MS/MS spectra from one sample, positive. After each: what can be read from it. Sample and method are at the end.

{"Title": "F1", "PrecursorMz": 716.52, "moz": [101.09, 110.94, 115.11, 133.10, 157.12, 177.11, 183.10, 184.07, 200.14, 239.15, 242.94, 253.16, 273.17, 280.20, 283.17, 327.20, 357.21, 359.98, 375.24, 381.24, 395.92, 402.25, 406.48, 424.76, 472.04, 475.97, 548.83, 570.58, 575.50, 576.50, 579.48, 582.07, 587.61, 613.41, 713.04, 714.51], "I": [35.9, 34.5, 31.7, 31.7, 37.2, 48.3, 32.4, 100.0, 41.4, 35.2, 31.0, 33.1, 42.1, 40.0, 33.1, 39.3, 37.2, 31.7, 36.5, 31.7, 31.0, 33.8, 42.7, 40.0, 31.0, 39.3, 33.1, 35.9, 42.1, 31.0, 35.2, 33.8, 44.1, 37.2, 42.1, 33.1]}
Ion formula probably C39H75NO8P+. tR 2548 s.

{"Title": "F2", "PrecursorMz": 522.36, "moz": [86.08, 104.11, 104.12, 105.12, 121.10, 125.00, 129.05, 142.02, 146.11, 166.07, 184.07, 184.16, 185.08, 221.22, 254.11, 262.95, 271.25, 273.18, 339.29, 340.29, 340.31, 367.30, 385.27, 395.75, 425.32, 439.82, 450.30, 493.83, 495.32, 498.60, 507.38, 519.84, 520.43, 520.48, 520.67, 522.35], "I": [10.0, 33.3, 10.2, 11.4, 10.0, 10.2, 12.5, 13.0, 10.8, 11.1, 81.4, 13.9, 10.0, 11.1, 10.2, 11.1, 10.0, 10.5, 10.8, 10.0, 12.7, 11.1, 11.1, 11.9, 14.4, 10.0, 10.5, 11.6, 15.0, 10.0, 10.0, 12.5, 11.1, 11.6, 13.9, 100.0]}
Ion formula probably C26H53NO7P+. tR 2141 s.

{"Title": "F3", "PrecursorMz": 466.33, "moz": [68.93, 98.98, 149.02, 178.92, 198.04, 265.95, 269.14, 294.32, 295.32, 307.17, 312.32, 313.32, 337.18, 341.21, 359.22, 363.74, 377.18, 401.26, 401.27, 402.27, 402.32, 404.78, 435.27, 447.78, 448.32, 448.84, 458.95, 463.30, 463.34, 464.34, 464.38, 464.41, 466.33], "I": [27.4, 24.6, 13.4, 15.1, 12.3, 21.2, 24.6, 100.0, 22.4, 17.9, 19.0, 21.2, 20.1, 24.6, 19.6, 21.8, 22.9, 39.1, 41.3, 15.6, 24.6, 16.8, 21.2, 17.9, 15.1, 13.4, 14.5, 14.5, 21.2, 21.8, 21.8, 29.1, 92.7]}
Ion formula probably C23H49NO6P+. tR 2350 s.

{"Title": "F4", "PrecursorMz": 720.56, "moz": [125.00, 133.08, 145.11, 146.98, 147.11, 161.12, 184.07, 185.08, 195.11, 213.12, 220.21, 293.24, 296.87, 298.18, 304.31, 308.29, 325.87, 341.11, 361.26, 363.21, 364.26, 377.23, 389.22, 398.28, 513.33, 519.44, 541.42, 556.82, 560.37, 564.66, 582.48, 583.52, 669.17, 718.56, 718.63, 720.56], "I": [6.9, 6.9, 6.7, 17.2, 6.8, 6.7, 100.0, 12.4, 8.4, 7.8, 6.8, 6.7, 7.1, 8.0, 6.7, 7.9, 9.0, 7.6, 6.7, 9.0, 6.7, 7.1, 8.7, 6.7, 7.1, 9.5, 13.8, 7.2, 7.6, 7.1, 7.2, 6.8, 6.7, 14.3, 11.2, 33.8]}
Probably PC 31:0, C39H78NO8P, as [M+H]+. Confidence 0.74. tR 2735 s.

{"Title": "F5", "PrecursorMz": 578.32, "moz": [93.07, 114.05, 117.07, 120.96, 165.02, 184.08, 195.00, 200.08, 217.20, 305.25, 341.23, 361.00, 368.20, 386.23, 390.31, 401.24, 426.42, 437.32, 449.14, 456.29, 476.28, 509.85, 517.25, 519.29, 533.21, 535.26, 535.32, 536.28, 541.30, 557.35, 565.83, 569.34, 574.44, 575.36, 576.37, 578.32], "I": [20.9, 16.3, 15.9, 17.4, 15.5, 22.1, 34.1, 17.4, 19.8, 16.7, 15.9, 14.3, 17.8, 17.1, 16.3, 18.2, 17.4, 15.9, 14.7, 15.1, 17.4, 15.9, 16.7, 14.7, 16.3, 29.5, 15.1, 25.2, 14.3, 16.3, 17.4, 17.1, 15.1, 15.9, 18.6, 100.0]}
Tentatively the lipid LPE 24:5 (C29H50NO7P, [M+Na]+). Another ion of the same compound would help confirm this. Confidence 0.64. tR 2191 s.

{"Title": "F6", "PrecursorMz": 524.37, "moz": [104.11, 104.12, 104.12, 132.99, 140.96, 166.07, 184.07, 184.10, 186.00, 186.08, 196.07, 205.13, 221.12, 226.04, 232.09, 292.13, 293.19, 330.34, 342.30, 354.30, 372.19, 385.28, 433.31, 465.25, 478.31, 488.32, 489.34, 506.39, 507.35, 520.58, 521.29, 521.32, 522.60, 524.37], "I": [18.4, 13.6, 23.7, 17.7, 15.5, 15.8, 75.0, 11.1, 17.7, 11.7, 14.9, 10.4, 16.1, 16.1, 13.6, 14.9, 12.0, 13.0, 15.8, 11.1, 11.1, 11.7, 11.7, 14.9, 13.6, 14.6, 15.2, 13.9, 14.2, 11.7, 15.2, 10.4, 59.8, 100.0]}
Ion formula probably C26H55NO7P+. tR 2299 s.

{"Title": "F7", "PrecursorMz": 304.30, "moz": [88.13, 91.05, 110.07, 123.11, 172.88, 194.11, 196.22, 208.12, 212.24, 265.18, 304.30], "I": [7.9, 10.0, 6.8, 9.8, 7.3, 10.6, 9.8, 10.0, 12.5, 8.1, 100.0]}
Ion formula probably C21H38N+. tR 2513 s.

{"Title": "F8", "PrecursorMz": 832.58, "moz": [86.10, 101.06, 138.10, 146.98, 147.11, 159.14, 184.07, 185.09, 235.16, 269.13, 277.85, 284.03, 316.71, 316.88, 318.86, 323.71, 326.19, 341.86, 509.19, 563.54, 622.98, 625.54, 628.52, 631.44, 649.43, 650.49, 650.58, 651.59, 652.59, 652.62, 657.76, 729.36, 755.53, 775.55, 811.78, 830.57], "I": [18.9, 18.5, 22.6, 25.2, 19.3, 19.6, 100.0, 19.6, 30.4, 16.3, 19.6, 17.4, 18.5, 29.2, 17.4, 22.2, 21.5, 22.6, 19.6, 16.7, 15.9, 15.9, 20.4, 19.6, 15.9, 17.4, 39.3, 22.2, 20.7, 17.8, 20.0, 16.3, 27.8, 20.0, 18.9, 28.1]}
Ion formula probably C48H83NO8P+. tR 2154 s.

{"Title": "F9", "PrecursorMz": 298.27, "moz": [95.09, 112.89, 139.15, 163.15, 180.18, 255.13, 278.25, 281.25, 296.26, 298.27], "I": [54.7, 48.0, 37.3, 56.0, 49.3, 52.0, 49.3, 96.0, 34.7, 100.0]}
Composition C18H36NO2+; not identified further. tR 2249 s.

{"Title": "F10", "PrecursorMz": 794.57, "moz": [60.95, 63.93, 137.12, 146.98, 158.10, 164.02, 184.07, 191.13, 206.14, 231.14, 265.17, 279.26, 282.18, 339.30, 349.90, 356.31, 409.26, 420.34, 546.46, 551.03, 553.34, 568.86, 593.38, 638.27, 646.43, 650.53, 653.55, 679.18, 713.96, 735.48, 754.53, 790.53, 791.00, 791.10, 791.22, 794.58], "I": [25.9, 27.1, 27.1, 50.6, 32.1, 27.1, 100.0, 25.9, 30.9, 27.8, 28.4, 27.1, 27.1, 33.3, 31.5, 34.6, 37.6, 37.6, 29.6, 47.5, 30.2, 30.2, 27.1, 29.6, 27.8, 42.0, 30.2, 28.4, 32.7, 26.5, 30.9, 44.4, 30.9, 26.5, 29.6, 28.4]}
Ion formula probably C45H81NO8P+. tR 2126 s.

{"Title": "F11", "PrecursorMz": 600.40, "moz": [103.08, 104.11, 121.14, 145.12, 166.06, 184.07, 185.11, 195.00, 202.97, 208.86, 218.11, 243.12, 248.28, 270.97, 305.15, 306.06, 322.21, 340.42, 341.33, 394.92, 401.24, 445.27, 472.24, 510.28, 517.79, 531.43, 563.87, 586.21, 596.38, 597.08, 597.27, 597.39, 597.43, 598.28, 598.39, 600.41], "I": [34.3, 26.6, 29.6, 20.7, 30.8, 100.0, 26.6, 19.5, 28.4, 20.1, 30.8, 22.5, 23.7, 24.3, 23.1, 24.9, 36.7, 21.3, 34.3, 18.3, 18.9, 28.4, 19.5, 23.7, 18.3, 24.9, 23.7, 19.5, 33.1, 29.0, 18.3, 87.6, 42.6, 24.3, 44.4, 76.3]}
Tentatively the lipid PC 24:2 (C32H60NO8P, [M+H-H2O]+). tR 2277 s.

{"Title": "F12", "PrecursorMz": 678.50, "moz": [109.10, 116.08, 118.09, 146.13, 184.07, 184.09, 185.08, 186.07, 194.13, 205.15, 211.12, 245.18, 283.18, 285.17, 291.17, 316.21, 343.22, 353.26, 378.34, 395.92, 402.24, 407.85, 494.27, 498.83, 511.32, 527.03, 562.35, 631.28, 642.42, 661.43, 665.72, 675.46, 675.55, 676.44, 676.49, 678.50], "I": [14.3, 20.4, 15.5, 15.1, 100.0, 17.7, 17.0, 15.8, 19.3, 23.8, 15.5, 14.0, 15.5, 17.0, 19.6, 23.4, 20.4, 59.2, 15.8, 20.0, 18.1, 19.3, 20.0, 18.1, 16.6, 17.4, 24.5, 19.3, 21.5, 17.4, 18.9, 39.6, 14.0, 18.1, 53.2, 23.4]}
Ion formula probably C36H71NO8P+. The selected precursor is its M+2 isotope peak. tR 2496 s.

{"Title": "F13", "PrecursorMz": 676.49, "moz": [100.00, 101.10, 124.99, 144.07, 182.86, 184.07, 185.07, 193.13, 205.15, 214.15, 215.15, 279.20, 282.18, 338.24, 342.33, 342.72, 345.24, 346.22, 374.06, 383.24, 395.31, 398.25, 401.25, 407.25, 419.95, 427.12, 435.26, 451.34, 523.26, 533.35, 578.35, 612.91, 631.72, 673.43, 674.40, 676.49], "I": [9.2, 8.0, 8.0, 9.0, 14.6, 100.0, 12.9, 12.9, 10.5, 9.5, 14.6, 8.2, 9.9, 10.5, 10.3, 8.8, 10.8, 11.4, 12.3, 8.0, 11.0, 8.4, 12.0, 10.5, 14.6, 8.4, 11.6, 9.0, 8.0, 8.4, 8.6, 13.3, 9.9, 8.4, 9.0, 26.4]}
Probably PC 28:1, C36H70NO8P, as [M+H]+. Confidence 0.74. tR 2530 s.

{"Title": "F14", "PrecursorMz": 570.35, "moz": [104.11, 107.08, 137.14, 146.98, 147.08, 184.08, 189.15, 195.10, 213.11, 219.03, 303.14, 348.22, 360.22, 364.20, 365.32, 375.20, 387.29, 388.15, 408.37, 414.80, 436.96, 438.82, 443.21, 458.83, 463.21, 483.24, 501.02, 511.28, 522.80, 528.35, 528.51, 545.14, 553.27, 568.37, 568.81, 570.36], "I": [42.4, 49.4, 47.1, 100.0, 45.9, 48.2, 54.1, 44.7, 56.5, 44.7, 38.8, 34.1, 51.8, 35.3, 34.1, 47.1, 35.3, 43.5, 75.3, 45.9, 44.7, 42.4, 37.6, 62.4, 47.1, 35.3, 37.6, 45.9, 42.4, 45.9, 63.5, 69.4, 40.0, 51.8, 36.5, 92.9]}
Ion formula probably C28H54NNaO7P+. Another ion of the same compound would help confirm this. tR 2172 s.

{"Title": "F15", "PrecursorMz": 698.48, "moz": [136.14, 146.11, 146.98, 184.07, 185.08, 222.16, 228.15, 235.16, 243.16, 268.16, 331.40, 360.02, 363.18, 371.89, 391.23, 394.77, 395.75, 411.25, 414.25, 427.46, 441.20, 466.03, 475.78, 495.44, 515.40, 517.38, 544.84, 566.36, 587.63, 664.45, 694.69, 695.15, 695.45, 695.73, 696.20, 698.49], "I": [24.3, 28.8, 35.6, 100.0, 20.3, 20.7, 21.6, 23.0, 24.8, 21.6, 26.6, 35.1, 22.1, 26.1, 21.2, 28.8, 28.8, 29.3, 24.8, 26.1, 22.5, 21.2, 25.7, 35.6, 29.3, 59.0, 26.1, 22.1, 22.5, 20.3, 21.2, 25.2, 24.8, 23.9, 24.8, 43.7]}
Tentatively the lipid PC 30:4 (C38H68NO8P, [M+H]+). tR 2589 s.

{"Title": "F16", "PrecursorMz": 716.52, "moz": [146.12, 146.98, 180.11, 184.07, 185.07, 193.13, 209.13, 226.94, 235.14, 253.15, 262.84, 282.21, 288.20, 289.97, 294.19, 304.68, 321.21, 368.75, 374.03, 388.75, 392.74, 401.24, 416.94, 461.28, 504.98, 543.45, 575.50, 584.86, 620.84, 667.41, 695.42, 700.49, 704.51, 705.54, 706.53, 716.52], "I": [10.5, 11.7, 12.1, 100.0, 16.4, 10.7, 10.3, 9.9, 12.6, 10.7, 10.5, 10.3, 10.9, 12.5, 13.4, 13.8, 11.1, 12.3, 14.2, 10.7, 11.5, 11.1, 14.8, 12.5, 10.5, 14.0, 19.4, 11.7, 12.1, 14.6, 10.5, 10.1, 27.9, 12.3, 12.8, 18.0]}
Ion formula probably C39H75NO8P+. tR 2363 s.

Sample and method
Source: Mus musculus
Instrument: maXis
Material: brain
Study: Autism MIA mouse model 20140808
